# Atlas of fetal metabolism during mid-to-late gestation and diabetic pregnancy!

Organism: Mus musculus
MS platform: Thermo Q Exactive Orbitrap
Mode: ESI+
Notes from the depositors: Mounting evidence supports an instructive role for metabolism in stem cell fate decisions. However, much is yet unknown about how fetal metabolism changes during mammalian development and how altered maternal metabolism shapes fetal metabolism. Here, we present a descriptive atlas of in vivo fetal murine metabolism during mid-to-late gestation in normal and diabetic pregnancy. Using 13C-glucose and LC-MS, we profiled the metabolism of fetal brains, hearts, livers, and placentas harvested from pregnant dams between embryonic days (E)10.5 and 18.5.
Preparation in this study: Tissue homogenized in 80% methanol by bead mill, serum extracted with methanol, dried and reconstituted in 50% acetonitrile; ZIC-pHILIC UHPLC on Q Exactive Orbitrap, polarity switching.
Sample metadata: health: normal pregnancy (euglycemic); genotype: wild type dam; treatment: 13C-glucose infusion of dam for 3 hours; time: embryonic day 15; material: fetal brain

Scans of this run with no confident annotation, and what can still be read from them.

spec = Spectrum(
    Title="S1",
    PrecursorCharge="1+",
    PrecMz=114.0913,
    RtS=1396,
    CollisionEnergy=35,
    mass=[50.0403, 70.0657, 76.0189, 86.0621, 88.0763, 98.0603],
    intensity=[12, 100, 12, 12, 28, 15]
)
Composition C6H12NO+; not identified further.
Peak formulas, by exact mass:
98.0603 = C5H8NO+ (CH4 lost)
88.0763 = C4H10NO+ (C2H2 lost)
70.0657 = C4H8N+ (C2H4O lost)
Possible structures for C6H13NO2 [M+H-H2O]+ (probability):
30% 4-(2-Hydroxyethyl)morpholine, OCCN1CCOCC1
70% none of these

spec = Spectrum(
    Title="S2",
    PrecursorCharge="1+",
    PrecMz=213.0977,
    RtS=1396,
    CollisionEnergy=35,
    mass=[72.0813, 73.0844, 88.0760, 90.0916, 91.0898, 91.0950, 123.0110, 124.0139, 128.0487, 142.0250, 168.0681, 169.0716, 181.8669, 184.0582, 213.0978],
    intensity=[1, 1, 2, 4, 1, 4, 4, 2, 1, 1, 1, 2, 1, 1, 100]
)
Composition C7H18NO4S+; not identified further. The selected precursor is its M+1 isotope peak.

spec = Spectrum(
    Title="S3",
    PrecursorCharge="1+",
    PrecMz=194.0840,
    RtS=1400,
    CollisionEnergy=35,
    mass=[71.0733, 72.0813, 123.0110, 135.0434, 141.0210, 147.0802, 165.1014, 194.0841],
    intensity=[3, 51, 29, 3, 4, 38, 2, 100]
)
Best ion formula, uncertain: C7H16NO3S+.
Peak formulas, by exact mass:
194.0841 = precursor
123.0110 = C3H7O3S+ (C4H9N lost)
72.0813 = C4H10N+

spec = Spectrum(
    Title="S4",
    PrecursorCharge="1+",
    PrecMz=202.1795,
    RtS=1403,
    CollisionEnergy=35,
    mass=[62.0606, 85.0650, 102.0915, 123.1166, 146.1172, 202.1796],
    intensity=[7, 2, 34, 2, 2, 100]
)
[M+H]+ of C11H23NO2, probably 4-Hydroxy-1-(2-hydroxyethyl)-2,2,6,6-tetramethylpiperidine, CC1(C)CC(O)CC(C)(C)N1CCO. Class: Piperidines.
Peak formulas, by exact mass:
202.1796 = precursor
146.1172 = C7H16NO2+ (C4H8 lost)
123.1166 = C9H15+ (C2H9NO2 lost)
102.0915 = C5H12NO+
85.0650 = C5H9O+
62.0606 = C2H8NO+
Possible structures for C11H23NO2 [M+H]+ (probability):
78% 4-Hydroxy-1-(2-hydroxyethyl)-2,2,6,6-tetramethylpiperidine, CC1(C)CC(O)CC(C)(C)N1CCO
4% 1-(2-hydroxyethyl)-2,2,5,6-tetramethylpiperidin-4-ol, CC1C(O)CC(C)(C)N(CCO)C1C
4% 1-(2-hydroxyethyl)-2,2,5,5-tetramethylpiperidin-4-ol, CC1(C)CN(CCO)C(C)(C)CC1O
14% none of these

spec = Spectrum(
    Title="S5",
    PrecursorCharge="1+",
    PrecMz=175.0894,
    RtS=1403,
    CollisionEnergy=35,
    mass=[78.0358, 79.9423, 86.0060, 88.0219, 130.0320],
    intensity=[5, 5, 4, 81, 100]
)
[M+H]+ of C7H14N2OS; best candidate, uncertain: N,N-dimethylmorpholine-4-carbothioamide, CN(C)C(=S)N1CCOCC1.
Peak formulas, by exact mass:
130.0320 = C5H8NOS+ (C2H7N lost)
88.0219 = C3H6NS+ (C4H9NO lost)
86.0060 = C3H4NS+ (C4H11NO lost)
78.0358 = C2H8NS+ (C5H7NO lost)
Possible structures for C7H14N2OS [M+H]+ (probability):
59% N,N-dimethylmorpholine-4-carbothioamide, CN(C)C(=S)N1CCOCC1
41% none of these

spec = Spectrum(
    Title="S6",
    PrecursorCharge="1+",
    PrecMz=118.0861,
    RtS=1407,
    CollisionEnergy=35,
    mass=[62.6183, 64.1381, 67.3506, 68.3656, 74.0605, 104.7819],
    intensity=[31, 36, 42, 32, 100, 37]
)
Composition C5H12NO2+; not identified further. This scan alone may not settle the call. Much of the strong signal is not assigned to this ion.

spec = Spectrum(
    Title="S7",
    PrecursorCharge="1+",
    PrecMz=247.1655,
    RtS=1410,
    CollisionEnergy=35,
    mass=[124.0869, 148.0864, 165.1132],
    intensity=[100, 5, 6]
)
Best ion formula, uncertain: C12H19N6+. This scan alone may not settle the call.
Peak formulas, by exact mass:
165.1132 = C8H13N4+ (C4H6N2 lost)
148.0864 = C8H10N3+ (C4H9N3 lost)
124.0869 = C6H10N3+

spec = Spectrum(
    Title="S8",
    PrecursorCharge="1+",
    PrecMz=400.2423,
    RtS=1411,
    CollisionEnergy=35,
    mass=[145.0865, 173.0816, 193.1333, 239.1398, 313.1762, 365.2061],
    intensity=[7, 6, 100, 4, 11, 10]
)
Tentative formulas, best first: C19H34N3O6+ (score 0.56, explains 88%). Top candidate: [M+H]+ of C19H33N3O6. Assuming C19H34N3O6+: peaks explained: 365.2061 C19H29N2O5+, 313.1762 C15H25N2O5+, 239.1398 C12H19N2O3+, 193.1333 C11H17N2O+, 173.0816 C8H13O4+, 145.0865 C7H13O3+.

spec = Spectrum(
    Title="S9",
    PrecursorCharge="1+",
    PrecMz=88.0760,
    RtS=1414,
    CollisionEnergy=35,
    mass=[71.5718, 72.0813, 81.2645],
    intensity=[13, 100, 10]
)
Composition C4H10NO+; not identified further. This scan alone may not settle the call.

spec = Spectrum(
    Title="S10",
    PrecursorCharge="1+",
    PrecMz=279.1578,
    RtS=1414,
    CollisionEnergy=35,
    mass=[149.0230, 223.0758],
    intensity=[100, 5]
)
Likely formula C16H22O4 ([M+H]+, ion C16H23O4+). Class: Benzene and substituted derivatives.
Peak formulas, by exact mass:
149.0230 = C8H5O3+
Possible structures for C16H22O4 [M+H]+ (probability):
29% Diisobutyl phthalate, CC(C)COC(=O)c1ccccc1C(=O)OCC(C)C
9% Dibutyl phthalate, CCCCOC(=O)c1ccccc1C(=O)OCCCC
62% none of these

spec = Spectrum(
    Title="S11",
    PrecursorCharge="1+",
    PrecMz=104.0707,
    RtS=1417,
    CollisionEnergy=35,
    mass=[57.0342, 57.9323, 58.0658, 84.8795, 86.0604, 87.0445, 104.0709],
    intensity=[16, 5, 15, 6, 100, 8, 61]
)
[M+H]+ of C4H9NO2; best candidate, uncertain: 3-aminoisobutanoic acid, CC(CN)C(=O)O.
Peak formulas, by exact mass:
104.0709 = precursor
87.0445 = C4H7O2+ (NH3 lost)
86.0604 = C4H8NO+ (H2O lost)
58.0658 = C3H8N+ (CH2O2 lost)
57.0342 = C3H5O+ (CH5NO lost)
Possible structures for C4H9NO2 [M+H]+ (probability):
62% 3-aminoisobutanoic acid, CC(CN)C(=O)O
38% none of these

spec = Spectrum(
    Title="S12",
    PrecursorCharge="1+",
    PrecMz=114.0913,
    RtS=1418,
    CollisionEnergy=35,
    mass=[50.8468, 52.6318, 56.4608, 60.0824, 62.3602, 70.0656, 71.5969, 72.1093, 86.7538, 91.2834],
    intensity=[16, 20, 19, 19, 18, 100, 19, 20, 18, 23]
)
Composition C6H12NO+; not identified further. This scan alone may not settle the call. Much of the strong signal is not assigned to this ion.

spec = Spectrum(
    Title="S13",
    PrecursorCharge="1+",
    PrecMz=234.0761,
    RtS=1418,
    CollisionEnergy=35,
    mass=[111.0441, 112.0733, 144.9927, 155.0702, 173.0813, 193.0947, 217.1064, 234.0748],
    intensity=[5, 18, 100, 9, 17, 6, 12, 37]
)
[M+Na]+ of C7H17NO4S; best candidate, uncertain: C[N+](C)(CCO)CCCS(=O)(=O)[O-].
Peak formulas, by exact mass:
234.0748 = precursor
144.9927 = C3H6NaO3S+ (C4H11NO lost)
112.0733 = C4H11NNaO+
111.0441 = C6H7O2+
Possible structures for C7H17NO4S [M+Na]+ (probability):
59% C[N+](C)(CCO)CCCS(=O)(=O)[O-]
41% none of these

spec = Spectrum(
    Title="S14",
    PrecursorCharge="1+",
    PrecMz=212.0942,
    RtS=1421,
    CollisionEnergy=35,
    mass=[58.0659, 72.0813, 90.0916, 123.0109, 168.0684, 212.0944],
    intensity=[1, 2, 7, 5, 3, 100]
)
Composition C7H18NO4S+; not identified further. Class: Organic sulfonic acids and derivatives.
Peak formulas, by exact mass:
212.0944 = precursor
168.0684 = C5H14NO3S+ (C2H4O lost)
123.0109 = C3H7O3S+ (C4H11NO lost)
90.0916 = C4H12NO+
72.0813 = C4H10N+
58.0659 = C3H8N+
Possible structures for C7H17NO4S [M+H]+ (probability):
30% C[N+](C)(CCO)CCCS(=O)(=O)[O-]
70% none of these

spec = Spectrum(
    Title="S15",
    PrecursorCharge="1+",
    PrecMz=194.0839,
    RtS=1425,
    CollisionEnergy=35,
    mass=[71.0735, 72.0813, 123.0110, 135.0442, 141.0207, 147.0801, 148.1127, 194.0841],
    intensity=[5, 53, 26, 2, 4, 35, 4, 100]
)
Best ion formula, uncertain: C7H16NO3S+.
Peak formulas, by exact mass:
194.0841 = precursor
123.0110 = C3H7O3S+ (C4H9N lost)
72.0813 = C4H10N+

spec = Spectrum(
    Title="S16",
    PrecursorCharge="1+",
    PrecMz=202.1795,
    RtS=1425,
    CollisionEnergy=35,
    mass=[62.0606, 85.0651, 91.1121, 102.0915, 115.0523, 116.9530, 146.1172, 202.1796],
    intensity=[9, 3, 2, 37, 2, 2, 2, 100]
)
[M+H]+ of C11H23NO2, probably 4-Hydroxy-1-(2-hydroxyethyl)-2,2,6,6-tetramethylpiperidine, CC1(C)CC(O)CC(C)(C)N1CCO. Class: Piperidines.
Peak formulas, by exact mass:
202.1796 = precursor
146.1172 = C7H16NO2+ (C4H8 lost)
102.0915 = C5H12NO+
85.0651 = C5H9O+
62.0606 = C2H8NO+
Possible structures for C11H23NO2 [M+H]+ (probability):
78% 4-Hydroxy-1-(2-hydroxyethyl)-2,2,6,6-tetramethylpiperidine, CC1(C)CC(O)CC(C)(C)N1CCO
4% 1-(2-hydroxyethyl)-2,2,5,6-tetramethylpiperidin-4-ol, CC1C(O)CC(C)(C)N(CCO)C1C
4% 1-(2-hydroxyethyl)-2,2,5,5-tetramethylpiperidin-4-ol, CC1(C)CN(CCO)C(C)(C)CC1O
14% none of these

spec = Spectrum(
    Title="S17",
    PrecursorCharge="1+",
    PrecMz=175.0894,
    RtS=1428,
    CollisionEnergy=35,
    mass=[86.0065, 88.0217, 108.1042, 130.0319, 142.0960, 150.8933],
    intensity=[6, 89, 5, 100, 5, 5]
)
[M+H]+ of C7H14N2OS; best candidate, uncertain: N,N-dimethylmorpholine-4-carbothioamide, CN(C)C(=S)N1CCOCC1.
Peak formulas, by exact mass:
130.0319 = C5H8NOS+ (C2H7N lost)
88.0217 = C3H6NS+ (C4H9NO lost)
86.0065 = C3H4NS+ (C4H11NO lost)
Possible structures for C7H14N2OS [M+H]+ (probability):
59% N,N-dimethylmorpholine-4-carbothioamide, CN(C)C(=S)N1CCOCC1
41% none of these

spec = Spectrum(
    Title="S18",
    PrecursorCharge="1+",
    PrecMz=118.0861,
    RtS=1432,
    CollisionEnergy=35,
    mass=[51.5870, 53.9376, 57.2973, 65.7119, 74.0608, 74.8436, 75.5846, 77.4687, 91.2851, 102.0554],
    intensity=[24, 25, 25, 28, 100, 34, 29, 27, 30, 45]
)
Composition C5H12NO2+; not identified further. Much of the strong signal is not assigned to this ion.

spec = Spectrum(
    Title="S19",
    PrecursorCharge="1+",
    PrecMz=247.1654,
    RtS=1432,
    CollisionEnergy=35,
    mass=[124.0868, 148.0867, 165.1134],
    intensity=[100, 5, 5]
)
Best ion formula, uncertain: C12H19N6+.
Peak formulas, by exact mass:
165.1134 = C8H13N4+ (C4H6N2 lost)
148.0867 = C8H10N3+ (C4H9N3 lost)
124.0868 = C6H10N3+

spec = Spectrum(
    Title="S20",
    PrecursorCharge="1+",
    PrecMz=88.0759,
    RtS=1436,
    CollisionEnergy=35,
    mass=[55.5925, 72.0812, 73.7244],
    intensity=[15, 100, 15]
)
Best ion formula, uncertain: C4H10NO+. This scan alone may not settle the call.

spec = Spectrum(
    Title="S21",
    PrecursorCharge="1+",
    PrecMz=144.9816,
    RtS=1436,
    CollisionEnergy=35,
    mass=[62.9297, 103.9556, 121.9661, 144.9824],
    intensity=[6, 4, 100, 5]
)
Reads as inorganic or metal-containing ion.

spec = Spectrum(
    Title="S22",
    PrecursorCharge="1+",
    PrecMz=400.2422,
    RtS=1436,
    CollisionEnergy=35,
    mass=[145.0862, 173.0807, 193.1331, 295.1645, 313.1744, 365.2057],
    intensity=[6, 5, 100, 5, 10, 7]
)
Tentative formulas, best first: C19H34N3O6+ (score 0.46, explains 100%).

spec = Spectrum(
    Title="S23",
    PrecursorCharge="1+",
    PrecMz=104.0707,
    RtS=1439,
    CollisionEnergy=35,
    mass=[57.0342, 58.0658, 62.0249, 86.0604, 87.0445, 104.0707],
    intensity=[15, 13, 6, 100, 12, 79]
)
[M+H]+ of C4H9NO2; best candidate, uncertain: 3-aminoisobutanoic acid, CC(CN)C(=O)O.
Peak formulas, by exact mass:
104.0707 = precursor
87.0445 = C4H7O2+ (NH3 lost)
86.0604 = C4H8NO+ (H2O lost)
62.0249 = CH4NO2+ (C3H6 lost)
58.0658 = C3H8N+ (CH2O2 lost)
57.0342 = C3H5O+ (CH5NO lost)
Possible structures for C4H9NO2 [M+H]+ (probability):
62% 3-aminoisobutanoic acid, CC(CN)C(=O)O
38% none of these

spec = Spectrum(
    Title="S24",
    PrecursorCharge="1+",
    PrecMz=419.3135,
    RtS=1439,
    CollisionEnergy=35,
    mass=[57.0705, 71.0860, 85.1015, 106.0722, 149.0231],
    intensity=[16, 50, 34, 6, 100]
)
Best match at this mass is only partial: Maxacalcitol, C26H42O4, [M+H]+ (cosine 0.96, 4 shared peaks). Tentative formulas, best first: C26H43O4+ (score 0.85, explains 92%). Assuming C26H43O4+: peaks explained: 149.0231 C8H5O3+, 85.1015 C6H13+, 71.0860 C5H11+, 57.0705 C4H9+.

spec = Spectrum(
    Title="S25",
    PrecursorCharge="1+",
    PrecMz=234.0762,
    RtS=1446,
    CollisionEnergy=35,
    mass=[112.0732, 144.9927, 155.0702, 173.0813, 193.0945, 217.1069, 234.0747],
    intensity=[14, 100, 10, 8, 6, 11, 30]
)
[M+Na]+ of C7H17NO4S; best candidate, uncertain: C[N+](C)(CCO)CCCS(=O)(=O)[O-].
Peak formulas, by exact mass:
234.0747 = precursor
144.9927 = C3H6NaO3S+ (C4H11NO lost)
112.0732 = C4H11NNaO+
Possible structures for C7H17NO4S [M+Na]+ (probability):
59% C[N+](C)(CCO)CCCS(=O)(=O)[O-]
41% none of these
